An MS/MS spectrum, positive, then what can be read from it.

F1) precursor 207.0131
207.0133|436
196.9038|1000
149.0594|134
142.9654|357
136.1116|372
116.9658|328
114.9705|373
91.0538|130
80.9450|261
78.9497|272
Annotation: No confident formula. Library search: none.
